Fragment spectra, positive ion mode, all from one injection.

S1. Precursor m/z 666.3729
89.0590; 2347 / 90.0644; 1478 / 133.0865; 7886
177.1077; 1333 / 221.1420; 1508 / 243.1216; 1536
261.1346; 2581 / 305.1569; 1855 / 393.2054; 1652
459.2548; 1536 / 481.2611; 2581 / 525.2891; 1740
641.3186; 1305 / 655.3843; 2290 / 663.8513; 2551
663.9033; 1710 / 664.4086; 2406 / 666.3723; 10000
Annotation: By mass alone: 89.0590 C4H9O2+. Observed at 144 s.

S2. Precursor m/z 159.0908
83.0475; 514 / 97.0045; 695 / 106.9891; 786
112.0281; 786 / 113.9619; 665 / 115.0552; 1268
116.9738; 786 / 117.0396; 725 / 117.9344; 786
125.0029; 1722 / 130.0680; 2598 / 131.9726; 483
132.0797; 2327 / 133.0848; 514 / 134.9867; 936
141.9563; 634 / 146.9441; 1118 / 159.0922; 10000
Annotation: Ion formula C10H11N2+; adduct and structure open. This scan alone may not settle the call. Observed at 108 s.

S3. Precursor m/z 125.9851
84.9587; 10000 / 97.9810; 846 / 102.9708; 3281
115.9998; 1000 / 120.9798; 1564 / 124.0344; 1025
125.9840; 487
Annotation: Probably not a sample metabolite as such: calcium adduct ion, CaC3H4NO2+. Estimated probability 0.65. Observed at 28 s.

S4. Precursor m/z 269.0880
95.0842; 1003 C7H11+ (C3H2N4O5 lost) / 105.0327; 1037 C7H5O+ (C3H8N4O4 lost) / 112.9896; 703
131.0017; 769 / 137.0437; 10000 C4H9O5+ (C6H4N4 lost) / 138.0432; 870
149.0088; 1204 / 156.0334; 1104 / 167.0796; 1171
169.9584; 1037 / 177.0072; 769 / 182.9792; 870
190.0460; 1505 C5H8N3O5+ (C5H5N lost) / 194.9856; 736 / 195.0057; 1070
217.1178; 769 / 223.0499; 736 / 263.8256; 1104
Annotation: Likely formula C10H12N4O5 ([M+H]+, ion C10H13N4O5+). Estimated probability 0.84. Observed at 39 s.
Candidates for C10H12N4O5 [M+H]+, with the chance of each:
- Allopurinol riboside, OCC1OC(n2ncc3c(O)ncnc32)C(O)C1O (10%)
- Inosine, O=c1nc[nH]c2c1ncn2C1OC(CO)C(O)C1O (7%)
- other (83%)

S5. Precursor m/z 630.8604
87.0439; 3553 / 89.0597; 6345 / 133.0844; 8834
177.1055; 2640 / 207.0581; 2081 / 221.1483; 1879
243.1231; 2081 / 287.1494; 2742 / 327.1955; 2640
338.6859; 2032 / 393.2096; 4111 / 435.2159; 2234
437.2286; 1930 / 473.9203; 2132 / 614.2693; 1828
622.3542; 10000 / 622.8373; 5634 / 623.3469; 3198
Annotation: By mass alone: 89.0597 C4H9O2+, 87.0439 C4H7O2+. Observed at 142 s.

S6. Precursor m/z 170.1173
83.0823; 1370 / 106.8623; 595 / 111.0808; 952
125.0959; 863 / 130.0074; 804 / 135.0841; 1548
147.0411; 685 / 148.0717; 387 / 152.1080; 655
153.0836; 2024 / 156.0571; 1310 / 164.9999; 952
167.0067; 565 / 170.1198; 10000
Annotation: Losses from the precursor: CH3NO to 125.0959. By mass alone: 111.0808 C7H11O+. Observed at 128 s.

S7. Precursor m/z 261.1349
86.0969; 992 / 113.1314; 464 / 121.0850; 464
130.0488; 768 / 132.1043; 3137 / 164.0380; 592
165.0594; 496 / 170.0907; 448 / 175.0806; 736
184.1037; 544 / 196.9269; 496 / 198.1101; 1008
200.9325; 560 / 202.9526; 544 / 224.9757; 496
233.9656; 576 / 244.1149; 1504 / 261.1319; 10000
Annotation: By mass alone: 113.1314 C8H17+, 86.0969 C5H12N+. Observed at 111 s.

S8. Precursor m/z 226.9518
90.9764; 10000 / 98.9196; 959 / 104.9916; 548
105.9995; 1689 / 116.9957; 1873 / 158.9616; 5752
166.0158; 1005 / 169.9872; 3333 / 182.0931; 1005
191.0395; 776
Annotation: Probably not a sample metabolite as such: salt cluster ion, C3HO4F3Na3+. This scan alone may not settle the call. Estimated probability 0.95. Observed at 16 s.

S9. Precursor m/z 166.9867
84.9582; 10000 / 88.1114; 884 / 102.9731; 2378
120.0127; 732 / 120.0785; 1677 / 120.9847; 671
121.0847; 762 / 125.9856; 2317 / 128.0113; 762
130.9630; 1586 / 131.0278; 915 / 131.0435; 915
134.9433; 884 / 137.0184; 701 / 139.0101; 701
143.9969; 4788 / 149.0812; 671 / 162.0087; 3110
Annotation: Likely inorganic or metal-containing ion. Estimated probability 0.80. Observed at 87 s.

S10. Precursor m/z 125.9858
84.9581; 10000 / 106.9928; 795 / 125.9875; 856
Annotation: Probably not a sample metabolite as such: calcium adduct ion, CaC3H4NO2+. Estimated probability 0.63. Observed at 96 s.

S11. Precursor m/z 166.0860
84.9593; 1853 / 89.0572; 367 / 120.0424; 628
120.0807; 8511 C8H10N+ (CH2O2 lost) / 120.9818; 398 / 121.0829; 1624
125.9850; 1498 / 131.0456; 388 / 142.9747; 367
143.9746; 429 / 143.9973; 2209 / 144.9991; 429
147.1072; 377 / 148.9727; 345 / 149.0586; 544 C9H9O2+ (NH3 lost)
150.0667; 283 / 162.0047; 796 / 166.0856; 10000 C9H12NO2+ precursor
Annotation: Likely formula C9H11NO2 ([M+H]+, ion C9H12NO2+). This scan alone may not settle the call. Estimated probability 0.88. Observed at 60 s.
Candidates, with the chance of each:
- Cinnamic acid, O=C(O)C=Cc1ccccc1 as [M+NH4]+ (16%)
- Phenylalanine, NC(Cc1ccccc1)C(=O)O as [M+H]+ (4%)
- other (80%)

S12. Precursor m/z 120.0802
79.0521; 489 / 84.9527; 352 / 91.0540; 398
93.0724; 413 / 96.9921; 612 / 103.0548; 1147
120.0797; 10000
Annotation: Ion formula C8H10N+; adduct and structure open. Observed at 63 s.

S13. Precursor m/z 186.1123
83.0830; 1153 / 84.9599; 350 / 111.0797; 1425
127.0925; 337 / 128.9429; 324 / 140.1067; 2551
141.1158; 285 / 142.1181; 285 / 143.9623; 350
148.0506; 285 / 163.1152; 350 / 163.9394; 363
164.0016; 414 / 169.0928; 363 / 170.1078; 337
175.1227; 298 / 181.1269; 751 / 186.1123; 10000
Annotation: Likely formula C9H15NO3 ([M+H]+, ion C9H16NO3+). Observed at 132 s.

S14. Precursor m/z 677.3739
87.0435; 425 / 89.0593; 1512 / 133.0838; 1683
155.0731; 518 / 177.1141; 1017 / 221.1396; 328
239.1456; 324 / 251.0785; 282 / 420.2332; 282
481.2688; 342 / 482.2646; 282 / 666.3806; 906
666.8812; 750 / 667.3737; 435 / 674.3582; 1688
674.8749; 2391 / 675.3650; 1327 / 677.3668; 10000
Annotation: By mass alone: 89.0593 C4H9O2+, 87.0435 C4H7O2+. Observed at 144 s.

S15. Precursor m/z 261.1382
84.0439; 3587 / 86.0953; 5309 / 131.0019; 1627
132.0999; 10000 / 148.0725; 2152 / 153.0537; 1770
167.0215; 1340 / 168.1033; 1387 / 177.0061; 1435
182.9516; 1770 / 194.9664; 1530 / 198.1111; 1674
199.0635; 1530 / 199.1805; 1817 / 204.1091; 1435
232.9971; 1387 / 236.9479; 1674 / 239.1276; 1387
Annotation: By mass alone: 86.0953 C5H12N+, 84.0439 C4H6NO+. Observed at 112 s.

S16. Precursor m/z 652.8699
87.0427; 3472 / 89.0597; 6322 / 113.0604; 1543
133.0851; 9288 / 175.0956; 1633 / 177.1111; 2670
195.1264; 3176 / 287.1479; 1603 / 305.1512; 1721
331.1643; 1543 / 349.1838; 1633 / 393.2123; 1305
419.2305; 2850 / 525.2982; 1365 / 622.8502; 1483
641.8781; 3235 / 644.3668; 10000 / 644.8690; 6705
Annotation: By mass alone: 113.0604 C6H9O2+, 89.0597 C4H9O2+, 87.0427 C4H7O2+. Observed at 144 s.

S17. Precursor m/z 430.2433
81.0695; 463 C6H9+ / 102.0919; 156 / 123.1145; 742
124.1217; 246 / 159.0650; 1183 C7H11O4+ / 176.0946; 201
216.1219; 4141 C10H18NO4+ / 217.1266; 641 / 242.1373; 335 C12H20NO4+ (C9H16O4 lost)
298.1941; 318 / 298.6913; 167 / 338.0918; 151
350.1596; 167 C18H24NO6+ (C3H12O2 lost) / 381.1393; 184 / 381.4598; 179
406.1721; 156 / 427.7134; 162 / 430.2403; 10000 C21H36NO8+ precursor
Annotation: Ion formula probably C21H36NO8+. This scan alone may not settle the call. Estimated probability 0.82. Observed at 137 s.

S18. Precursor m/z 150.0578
74.9886; 82 / 75.8978; 135 / 85.0304; 82
89.0567; 107 / 102.0548; 852 C4H8NO2+ (CH4S lost) / 104.0519; 4043 C4H10NS+ (CH2O2 lost)
105.0526; 479 / 110.0046; 107 / 119.0075; 103
122.0185; 149 / 128.0191; 185 / 129.0148; 82
130.0465; 103 / 131.9280; 82 / 133.0318; 3955 C5H9O2S+ (NH3 lost)
134.0369; 202 / 137.0293; 114 / 150.0581; 10000 C5H12NO2S+ precursor
Annotation: [M+H]+ of C5H11NO2S, probably Methionine, CSCCC(N)C(=O)O. This scan alone may not settle the call. Estimated probability 0.84. Observed at 20 s.
Candidates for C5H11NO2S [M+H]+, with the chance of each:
- Methionine, CSCCC(N)C(=O)O (84%)
- other (16%)

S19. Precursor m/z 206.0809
125.9886; 654 / 131.0477; 10000 C9H7O+ (C2H5NO2 lost) / 132.0590; 1192
135.0802; 961 C9H11O+ (C2HNO2 lost) / 148.9763; 731 / 164.0406; 1230
164.9832; 654 / 181.9415; 1423 / 182.0108; 1346
201.0038; 1230 / 202.1310; 577 / 203.0329; 1270
206.0818; 846 C11H12NO3+ precursor
Annotation: Ion formula probably C11H12NO3+. Estimated probability 0.83. Observed at 140 s.

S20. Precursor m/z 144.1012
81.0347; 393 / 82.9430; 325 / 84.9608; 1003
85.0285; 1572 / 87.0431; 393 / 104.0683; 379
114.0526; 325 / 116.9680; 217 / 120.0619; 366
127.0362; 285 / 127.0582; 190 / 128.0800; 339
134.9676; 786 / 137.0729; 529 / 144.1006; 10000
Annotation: Ion formula probably C7H14NO2+. Observed at 21 s.

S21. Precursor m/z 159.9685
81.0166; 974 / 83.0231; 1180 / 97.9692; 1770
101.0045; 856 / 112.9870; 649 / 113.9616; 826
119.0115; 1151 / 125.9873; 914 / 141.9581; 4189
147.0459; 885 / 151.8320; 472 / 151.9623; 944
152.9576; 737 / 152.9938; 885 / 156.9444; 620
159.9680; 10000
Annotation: Ion formula probably C4H2NO4S+. This scan alone may not settle the call. Observed at 46 s.

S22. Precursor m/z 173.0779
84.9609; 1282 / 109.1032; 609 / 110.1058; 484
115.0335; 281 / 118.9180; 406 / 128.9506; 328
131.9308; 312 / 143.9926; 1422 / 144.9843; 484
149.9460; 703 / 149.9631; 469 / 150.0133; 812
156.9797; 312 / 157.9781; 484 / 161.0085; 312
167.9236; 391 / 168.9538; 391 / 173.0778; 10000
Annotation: Likely inorganic or metal-containing ion. This scan alone may not settle the call. Estimated probability 0.68. Observed at 27 s.

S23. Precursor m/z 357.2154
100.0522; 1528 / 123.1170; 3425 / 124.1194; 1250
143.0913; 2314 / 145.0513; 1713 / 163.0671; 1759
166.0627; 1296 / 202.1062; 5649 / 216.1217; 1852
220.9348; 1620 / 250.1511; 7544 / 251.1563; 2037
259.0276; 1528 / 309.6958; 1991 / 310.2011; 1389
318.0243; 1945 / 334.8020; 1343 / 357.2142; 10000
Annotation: By mass alone: 143.0913 C5H11N4O+, 123.1170 C9H15+. Observed at 135 s.

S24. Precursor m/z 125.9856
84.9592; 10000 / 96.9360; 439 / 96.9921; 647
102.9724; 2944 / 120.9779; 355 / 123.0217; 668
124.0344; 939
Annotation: Probably not a sample metabolite as such: calcium adduct ion, CaC3H4NO2+. Estimated probability 0.65. Observed at 62 s.

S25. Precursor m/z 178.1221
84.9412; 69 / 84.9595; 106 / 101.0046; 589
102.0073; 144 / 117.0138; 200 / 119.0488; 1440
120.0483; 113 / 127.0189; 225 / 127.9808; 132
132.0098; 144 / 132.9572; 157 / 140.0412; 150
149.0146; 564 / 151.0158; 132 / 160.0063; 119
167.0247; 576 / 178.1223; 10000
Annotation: Ion formula probably C11H16NO+. Observed at 99 s.

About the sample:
Organism or sample type: Mus musculus
Instrument: maXis
Health: autism spectrum disorder model
Project: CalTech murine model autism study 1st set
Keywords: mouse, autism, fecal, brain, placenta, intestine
